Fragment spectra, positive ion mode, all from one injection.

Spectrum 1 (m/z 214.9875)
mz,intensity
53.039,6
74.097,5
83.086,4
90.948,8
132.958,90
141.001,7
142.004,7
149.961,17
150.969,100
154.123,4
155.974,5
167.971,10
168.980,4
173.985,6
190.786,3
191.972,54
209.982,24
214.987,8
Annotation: Reads as inorganic or metal-containing ion. Estimated probability 0.80. Retention 0.7 min.

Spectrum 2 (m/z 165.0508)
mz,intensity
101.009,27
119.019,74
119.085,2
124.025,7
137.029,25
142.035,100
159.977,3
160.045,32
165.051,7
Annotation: Likely magnesium adduct ion: MgC6H9N2O2+. Estimated probability 0.94. Retention 0.8 min.

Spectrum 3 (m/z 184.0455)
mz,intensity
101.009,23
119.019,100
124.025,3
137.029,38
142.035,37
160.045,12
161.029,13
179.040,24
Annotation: Likely magnesium adduct ion: MgC6H10NO4+. Estimated probability 0.63. Retention 0.8 min.

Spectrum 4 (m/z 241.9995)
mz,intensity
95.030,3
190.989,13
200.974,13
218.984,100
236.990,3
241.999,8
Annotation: Reads as inorganic or metal-containing ion. Estimated probability 0.80. Retention 0.8 min.

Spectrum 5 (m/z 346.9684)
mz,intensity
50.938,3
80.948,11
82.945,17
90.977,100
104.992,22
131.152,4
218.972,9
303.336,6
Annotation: Reads as inorganic or metal-containing ion. Estimated probability 0.80. Retention 0.8 min.

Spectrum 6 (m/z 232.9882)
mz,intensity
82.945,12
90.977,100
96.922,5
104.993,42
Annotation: Reads as inorganic or metal-containing ion. Estimated probability 0.65. Retention 0.8 min.

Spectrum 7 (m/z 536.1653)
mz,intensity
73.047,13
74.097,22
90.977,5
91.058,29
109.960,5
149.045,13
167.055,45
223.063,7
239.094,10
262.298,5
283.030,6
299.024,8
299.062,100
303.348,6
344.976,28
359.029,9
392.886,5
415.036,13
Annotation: Reads as siloxane background ion. Estimated probability 0.95. Retention 0.9 min.

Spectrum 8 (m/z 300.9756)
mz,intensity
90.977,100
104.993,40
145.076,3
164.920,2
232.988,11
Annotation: Reads as inorganic or metal-containing ion. Estimated probability 0.80. Retention 0.9 min.

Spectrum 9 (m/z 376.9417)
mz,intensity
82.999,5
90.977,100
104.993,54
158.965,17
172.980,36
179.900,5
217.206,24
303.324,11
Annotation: Likely salt cluster ion: C6H3O6F6Na4+. Estimated probability 0.94. Retention 0.9 min.

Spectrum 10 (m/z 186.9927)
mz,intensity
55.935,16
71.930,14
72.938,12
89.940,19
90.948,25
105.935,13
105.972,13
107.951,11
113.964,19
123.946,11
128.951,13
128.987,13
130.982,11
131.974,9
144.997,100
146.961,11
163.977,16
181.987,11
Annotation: Reads as inorganic or metal-containing ion. Estimated probability 0.80. Retention 1.0 min.

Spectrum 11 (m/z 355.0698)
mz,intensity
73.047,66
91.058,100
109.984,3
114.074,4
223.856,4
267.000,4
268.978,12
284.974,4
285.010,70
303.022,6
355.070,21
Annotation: Reads as siloxane background ion. Estimated probability 0.95. Retention 1.0 min.

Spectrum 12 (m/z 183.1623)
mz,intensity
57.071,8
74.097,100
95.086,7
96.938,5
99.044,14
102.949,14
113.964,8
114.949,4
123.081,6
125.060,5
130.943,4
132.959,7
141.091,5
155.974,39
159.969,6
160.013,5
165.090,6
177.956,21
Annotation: Small ions: 74.097 C4H12N+. Retention 1.0 min.

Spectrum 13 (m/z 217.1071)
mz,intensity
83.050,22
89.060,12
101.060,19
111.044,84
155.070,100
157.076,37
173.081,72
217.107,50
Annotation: [M+H]+ of C10H16O5; a weak lead is Lactone G (AA-DEG), O=C1CCCCC(=O)OCCOCCO1 or something close to it. Estimated probability 0.60. Retention 1.0 min.
Fragment ions: 217.107: precursor; 173.081: C8H13O4+ (loss of C2H4O); 155.070: C8H11O3+ (loss of C2H6O2); 111.044: C6H7O2+; 101.060: C5H9O2+; 89.060: C4H9O2+; 83.050: C5H7O+
Chance of each structure for C10H16O5 [M+H]+: Lactone G (AA-DEG), O=C1CCCCC(=O)OCCOCCO1, p=0.30; not listed, p=0.70

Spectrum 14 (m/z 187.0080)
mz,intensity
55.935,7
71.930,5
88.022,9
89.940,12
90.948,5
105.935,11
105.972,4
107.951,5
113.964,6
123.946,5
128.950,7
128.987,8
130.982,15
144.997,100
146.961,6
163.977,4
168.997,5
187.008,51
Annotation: Reads as inorganic or metal-containing ion. Estimated probability 0.80. Retention 1.1 min.

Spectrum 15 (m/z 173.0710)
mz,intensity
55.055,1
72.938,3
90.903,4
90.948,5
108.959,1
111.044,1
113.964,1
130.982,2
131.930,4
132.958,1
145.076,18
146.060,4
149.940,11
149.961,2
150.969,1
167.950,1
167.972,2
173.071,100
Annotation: Neutral losses: HCN to 146.060, CO to 145.076. Small ions: 146.060 C9H8NO+, 145.076 C9H9N2+. Retention 1.1 min.

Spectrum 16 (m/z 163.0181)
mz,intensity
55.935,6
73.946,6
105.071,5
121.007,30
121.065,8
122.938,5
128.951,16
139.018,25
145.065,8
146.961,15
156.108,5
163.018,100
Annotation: Neutral losses: C2H2O to 121.007. Retention 1.1 min.

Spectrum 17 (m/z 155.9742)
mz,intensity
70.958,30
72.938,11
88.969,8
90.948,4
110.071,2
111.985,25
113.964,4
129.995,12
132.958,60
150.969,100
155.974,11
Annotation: Reads as inorganic or metal-containing ion. Estimated probability 0.80. Retention 1.2 min.

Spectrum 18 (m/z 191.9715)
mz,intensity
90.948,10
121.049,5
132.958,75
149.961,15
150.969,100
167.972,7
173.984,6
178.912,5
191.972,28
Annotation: Reads as inorganic or metal-containing ion. Estimated probability 0.80. Retention 1.2 min.

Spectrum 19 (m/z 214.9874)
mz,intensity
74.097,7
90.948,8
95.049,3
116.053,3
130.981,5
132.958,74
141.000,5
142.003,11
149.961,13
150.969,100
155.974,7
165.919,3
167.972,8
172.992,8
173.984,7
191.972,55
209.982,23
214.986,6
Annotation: Reads as inorganic or metal-containing ion. Estimated probability 0.80. Retention 1.2 min.

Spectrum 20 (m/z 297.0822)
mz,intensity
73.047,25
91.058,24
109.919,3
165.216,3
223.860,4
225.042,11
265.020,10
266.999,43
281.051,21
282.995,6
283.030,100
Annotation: Likely iron adduct ion: FeC10H25O4S+. Estimated probability 0.68. Retention 1.4 min.

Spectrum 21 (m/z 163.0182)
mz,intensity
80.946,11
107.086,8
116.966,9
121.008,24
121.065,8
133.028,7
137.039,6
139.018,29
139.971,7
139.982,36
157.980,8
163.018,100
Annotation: Neutral losses: C2H2O to 121.008. Retention 1.5 min.

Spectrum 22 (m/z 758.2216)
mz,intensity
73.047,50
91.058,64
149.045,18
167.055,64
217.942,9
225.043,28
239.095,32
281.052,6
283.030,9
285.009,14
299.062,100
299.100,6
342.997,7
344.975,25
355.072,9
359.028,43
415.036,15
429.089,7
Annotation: Reads as siloxane background ion. Estimated probability 0.95. Retention 1.6 min.

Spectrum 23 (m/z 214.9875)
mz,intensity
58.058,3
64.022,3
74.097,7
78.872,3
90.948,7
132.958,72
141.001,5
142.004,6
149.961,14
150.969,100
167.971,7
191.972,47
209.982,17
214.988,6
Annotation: Reads as inorganic or metal-containing ion. Estimated probability 0.80. Retention 1.7 min.

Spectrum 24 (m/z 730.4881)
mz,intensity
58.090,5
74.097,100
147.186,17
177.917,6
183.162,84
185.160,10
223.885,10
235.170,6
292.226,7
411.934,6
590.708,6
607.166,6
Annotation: Small ions: 74.097 C4H12N+. Candidate ion formulas, none certain: C42H68NO9+ 0.41. Retention 1.8 min.

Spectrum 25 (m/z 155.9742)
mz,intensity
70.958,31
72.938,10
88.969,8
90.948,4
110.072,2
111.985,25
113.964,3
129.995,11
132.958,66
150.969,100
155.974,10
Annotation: Reads as inorganic or metal-containing ion. Estimated probability 0.80. Retention 2.0 min.

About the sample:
Mass spectrometer: Q Exactive HF
Run type: blank
Data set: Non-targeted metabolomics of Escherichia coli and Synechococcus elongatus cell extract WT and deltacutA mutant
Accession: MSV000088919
